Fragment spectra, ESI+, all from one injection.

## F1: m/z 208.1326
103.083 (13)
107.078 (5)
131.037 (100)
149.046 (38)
Best ion formula, uncertain: C12H18NO2+. A better scan would help confirm this. Some main peaks are unassigned, so the spectrum may be mixed. RT 501 s.

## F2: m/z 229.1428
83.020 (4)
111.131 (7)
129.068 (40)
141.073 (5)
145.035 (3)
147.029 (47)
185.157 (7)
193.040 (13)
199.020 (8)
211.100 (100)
Best ion formula, uncertain: C12H21O4+. A better scan would help confirm this. Some main peaks are unassigned, so the spectrum may be mixed. RT 501 s.

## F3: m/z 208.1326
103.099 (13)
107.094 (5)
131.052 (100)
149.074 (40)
Best ion formula, uncertain: C12H18NO2+. A better scan would help confirm this. Some main peaks are unassigned, so the spectrum may be mixed. RT 502 s.

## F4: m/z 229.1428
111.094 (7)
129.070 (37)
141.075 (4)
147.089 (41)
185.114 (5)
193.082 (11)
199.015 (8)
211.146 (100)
Best ion formula, uncertain: C12H21O4+. A better scan would help confirm this. Some main peaks are unassigned, so the spectrum may be mixed. RT 502 s.

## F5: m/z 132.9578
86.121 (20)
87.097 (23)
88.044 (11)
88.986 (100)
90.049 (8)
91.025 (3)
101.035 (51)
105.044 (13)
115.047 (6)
Likely inorganic or metal-containing ion. A better scan would help confirm this. RT 502 s.

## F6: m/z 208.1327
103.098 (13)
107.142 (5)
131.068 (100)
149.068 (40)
Best ion formula, uncertain: C12H18NO2+. A better scan would help confirm this. Some main peaks are unassigned, so the spectrum may be mixed. RT 503 s.

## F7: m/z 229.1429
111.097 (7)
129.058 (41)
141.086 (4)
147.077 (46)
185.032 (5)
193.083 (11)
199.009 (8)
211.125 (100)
Best ion formula, uncertain: C12H21O4+. A better scan would help confirm this. Some main peaks are unassigned, so the spectrum may be mixed. RT 503 s.

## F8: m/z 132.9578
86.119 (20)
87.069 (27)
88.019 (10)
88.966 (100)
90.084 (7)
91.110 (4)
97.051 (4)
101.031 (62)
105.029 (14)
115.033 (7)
Likely inorganic or metal-containing ion. A better scan would help confirm this. RT 503 s.

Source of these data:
Organism: Homo sapiens
MS platform: LTQ Orbitrap Velos (Thermo Scientific)
Study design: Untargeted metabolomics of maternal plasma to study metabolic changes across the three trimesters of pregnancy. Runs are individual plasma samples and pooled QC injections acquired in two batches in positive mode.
Material: maternal plasma
Study: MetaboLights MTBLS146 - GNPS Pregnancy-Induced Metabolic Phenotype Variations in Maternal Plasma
